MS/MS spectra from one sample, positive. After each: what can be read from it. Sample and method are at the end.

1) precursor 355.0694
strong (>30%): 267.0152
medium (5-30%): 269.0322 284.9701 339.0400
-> Likely siloxane background ion. A better scan would help confirm this. (p = 0.93). Observed at 7.8 min.

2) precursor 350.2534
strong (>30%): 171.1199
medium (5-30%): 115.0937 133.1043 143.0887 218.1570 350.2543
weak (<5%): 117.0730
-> Formula candidates: C21H36NOS+ 0.43. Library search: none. Observed at 8.0 min.

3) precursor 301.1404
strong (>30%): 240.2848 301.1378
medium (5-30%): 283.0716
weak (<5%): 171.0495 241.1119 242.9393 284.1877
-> Ion formula C16H22NaO4+; adduct and structure open. This ion alone may not settle the call. Observed at 8.1 min.

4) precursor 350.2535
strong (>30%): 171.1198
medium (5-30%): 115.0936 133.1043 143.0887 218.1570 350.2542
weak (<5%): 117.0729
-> Formula candidates: C21H36NOS+ 0.44. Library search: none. Observed at 8.4 min.

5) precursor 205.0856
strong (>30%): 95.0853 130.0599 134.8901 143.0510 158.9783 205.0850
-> Tentative composition C12H13O3+. A better scan would help confirm this. Observed at 8.7 min.

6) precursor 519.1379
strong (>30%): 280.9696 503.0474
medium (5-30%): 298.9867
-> Likely siloxane background ion. A better scan would help confirm this. (p = 0.93). Observed at 8.7 min.

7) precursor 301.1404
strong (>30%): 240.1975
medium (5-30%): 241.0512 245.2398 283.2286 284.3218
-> Tentative composition C16H22NaO4+. A better scan would help confirm this. Observed at 8.8 min.

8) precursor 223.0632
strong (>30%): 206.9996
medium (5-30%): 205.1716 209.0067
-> Likely siloxane background ion. A better scan would help confirm this. (p = 0.93). Observed at 8.8 min.

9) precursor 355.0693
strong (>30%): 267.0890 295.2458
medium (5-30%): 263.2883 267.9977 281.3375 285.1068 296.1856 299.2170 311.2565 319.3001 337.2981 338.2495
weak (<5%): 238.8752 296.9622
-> Likely siloxane background ion. A better scan would help confirm this. (p = 0.93). Observed at 8.9 min.

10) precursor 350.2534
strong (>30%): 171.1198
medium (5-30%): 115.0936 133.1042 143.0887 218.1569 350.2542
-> Formula candidates: C21H36NOS+ 0.41. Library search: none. Observed at 9.3 min.

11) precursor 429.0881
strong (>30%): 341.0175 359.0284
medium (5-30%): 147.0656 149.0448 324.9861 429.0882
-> Likely siloxane background ion. (p = 0.95). Observed at 9.4 min.

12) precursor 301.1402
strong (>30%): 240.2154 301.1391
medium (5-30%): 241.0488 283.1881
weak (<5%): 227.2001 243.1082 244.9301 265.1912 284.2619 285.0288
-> Ion formula C16H22NaO4+; adduct and structure open. This ion alone may not settle the call. Observed at 9.5 min.

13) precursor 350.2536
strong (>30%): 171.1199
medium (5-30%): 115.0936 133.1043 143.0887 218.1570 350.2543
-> Formula candidates: C21H36NOS+ 0.36. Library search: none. Observed at 9.6 min.

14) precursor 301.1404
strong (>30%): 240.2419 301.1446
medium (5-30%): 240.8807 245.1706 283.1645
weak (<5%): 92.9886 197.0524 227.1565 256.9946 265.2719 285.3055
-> Ion formula C16H22NaO4+; adduct and structure open. This ion alone may not settle the call. Observed at 9.9 min.

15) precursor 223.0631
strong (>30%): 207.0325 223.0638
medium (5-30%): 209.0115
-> Tentative composition C11H12ClN2O+. (p = 0.75). Observed at 10.2 min.
Peak assignments: 223.0638 C11H12ClN2O+ (precursor) | 207.0325 C10H8ClN2O+ (loss of CH4)

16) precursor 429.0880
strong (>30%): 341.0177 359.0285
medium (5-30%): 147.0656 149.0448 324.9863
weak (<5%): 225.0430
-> Likely siloxane background ion. (p = 0.95). Observed at 10.3 min.

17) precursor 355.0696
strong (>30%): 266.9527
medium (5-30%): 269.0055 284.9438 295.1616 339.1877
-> Likely siloxane background ion. A better scan would help confirm this. (p = 0.93). Observed at 10.4 min.

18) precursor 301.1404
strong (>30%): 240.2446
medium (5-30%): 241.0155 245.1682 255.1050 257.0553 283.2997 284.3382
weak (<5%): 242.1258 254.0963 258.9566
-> Ion formula C16H22NaO4+; adduct and structure open. This ion alone may not settle the call. Observed at 10.8 min.

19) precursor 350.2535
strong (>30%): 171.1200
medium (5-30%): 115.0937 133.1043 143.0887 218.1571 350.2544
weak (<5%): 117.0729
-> Formula candidates: C21H36NOS+ 0.41. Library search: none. Observed at 10.8 min.

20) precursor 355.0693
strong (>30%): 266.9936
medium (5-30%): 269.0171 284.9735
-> Likely siloxane background ion. A better scan would help confirm this. (p = 0.93). Observed at 11.2 min.

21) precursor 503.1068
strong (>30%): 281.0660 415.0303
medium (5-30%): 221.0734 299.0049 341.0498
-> Likely siloxane background ion. A better scan would help confirm this. (p = 0.93). Observed at 11.2 min.

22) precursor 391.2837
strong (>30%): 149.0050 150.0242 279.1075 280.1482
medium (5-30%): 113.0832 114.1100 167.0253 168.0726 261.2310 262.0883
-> Tentative composition C24H39O4+. A better scan would help confirm this. Some main peaks are unassigned, so the spectrum may be mixed. Observed at 11.3 min.

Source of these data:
Mass spectrometer: LTQ Velos ETD
Study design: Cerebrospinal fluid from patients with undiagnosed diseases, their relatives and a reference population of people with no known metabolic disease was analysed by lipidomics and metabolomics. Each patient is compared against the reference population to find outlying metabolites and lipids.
Sample: run type: blank; method: LC-MS/MS lipidomics, positive mode
Study: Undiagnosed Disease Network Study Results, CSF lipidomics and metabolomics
